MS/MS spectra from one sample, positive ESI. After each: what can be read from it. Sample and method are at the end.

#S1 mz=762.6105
peak_list = [(158.9615,5.6),(184.0714,4.7),(216.9203,7.6),(226.9515,16.9),(252.2728,7.8),(264.2655,23.4,"C18H34N+"),(265.2560,7.7),(270.2797,4.1),(282.2764,53.1,"C18H36NO+"),(283.2819,13.2),(300.2904,34.6),(301.2951,5.0),(318.3018,4.8),(352.7973,4.5),(420.8955,4.3),(564.5413,18.0,"C40H70N+"),(565.5419,6.3),(582.5454,100.0,"C36H72NO4+"),(583.5516,24.6),(584.5511,10.8),(600.5558,36.5,"C36H74NO5+"),(601.5605,15.5)]
Which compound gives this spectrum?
Likely formula C42H83NO10 ([M+H]+, ion C42H84NO10+). Class: Sphingolipids. A better scan would help confirm this. Confidence 0.87. Elutes at 9.7 min.

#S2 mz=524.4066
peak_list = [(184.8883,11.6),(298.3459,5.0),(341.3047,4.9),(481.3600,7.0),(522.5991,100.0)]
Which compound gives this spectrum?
Ion formula probably C27H59NO6P+. Some main peaks are unassigned, so the spectrum may be mixed. Elutes at 8.7 min.

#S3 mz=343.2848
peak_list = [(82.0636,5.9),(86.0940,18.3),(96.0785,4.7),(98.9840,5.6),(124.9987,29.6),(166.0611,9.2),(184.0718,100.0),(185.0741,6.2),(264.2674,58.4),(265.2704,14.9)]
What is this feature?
Fragments with one fitting formula: 86.0940 C5H12N+. Candidate ion formulas, none certain: C21H35N4+, score 0.17. Elutes at 7.9 min.

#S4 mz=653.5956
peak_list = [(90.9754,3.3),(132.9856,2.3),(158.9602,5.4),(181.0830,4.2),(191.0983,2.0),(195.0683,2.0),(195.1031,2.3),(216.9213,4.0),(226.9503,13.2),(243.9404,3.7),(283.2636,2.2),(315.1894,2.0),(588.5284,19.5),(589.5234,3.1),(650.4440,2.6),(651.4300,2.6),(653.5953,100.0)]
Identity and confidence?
Likely inorganic or metal-containing ion. A better scan would help confirm this. Confidence 0.73. Elutes at 11.2 min.

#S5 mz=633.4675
peak_list = [(319.2245,9.0,"C20H31O3+"),(337.2345,100.0),(338.2387,17.0),(339.2375,3.9),(633.4731,30.6)]
What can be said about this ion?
Likely formula C36H66O7 ([M+Na]+, ion C36H66NaO7+). Confidence 0.71. Elutes at 7.6 min.
Ranked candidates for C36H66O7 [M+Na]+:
  CCCCCC=CCC(O)C(O)CCCCCCCC(=O)OC(CCCCCCCC(=O)O)C(O)CC=CCCCCC (in silico) 0.06
  CCCCCC=CCC(O)C(O)CCCCCCCC(=O)OC(CC=CCCCCC)C(O)CCCCCCCC(=O)O (in silico) 0.03
  CCCCCCC(O)CC=CCCCCCCC(O)C(=O)OC(CCCCCCC=CCC(O)CCCCCC)C(=O)O (in silico) 0.03
  other 0.88

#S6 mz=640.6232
peak_list = [(200.9503,26.1),(252.2684,22.5,"C17H34N+"),(264.2670,100.0,"C18H34N+"),(265.2692,28.1),(270.2759,6.9,"C17H36NO+"),(282.2779,54.5,"C18H36NO+"),(283.2651,16.4),(292.2975,25.0,"C20H38N+"),(300.2898,29.7),(301.2935,9.9),(310.3101,10.2,"C20H40NO+"),(311.2931,12.5,"C20H39O2+"),(318.2956,16.5,"C18H40NO3+"),(328.3149,10.7,"C20H42NO2+"),(340.3567,12.3,"C22H46NO+"),(602.5859,13.4),(604.6020,7.1,"C40H78NO2+ loss of 2 H2O"),(620.5984,8.1),(622.6126,51.8,"C40H80NO3+ loss of H2O"),(623.6161,29.0),(638.6080,7.0),(640.6234,13.7,"precursor")]
Annotation?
Likely formula C40H81NO4 ([M+H]+, ion C40H82NO4+). Class: Sphingolipids. Confidence 0.91. Elutes at 10.1 min.

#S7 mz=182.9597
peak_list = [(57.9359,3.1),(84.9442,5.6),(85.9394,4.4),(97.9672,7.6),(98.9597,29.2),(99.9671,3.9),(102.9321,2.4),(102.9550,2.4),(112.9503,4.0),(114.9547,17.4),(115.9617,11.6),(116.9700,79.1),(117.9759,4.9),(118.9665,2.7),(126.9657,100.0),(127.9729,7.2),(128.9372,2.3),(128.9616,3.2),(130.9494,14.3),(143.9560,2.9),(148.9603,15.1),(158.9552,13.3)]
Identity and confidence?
Likely inorganic or metal-containing ion. Confidence 0.80. Elutes at 12.3 min.

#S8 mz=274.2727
peak_list = [(88.0748,6.7,"C4H10NO+"),(102.0885,6.9),(254.2438,5.8),(256.2616,13.4,"C16H34NO+ loss of H2O"),(257.2671,4.9),(274.2722,100.0,"precursor")]
Best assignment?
Likely formula C16H35NO2 ([M+H]+, ion C16H36NO2+). Confidence 0.86. Elutes at 10.8 min.
Ranked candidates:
  Lauryldiethanolamine, CCCCCCCCCCCCN(CCO)CCO as [M+H]+ 0.32
  Palmitic acid, CCCCCCCCCCCCCCCC(=O)O as [M+NH4]+ 0.08
  other 0.60

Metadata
Organism: Mus musculus
Instrument: maXis
Study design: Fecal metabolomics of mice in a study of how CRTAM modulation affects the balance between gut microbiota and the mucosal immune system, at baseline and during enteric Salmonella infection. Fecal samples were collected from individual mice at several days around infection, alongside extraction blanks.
Sample metadata: material: feces; method: C18 reverse phase, positive ESI, Bruker maXis Impact; time: day 0; sex: female; treatment: Salmonella infection; health: healthy; extract: 50% methanol
Data set: SEED - Mouse Fecal Samples
Keywords: mouse, fecal, CMI, SEED
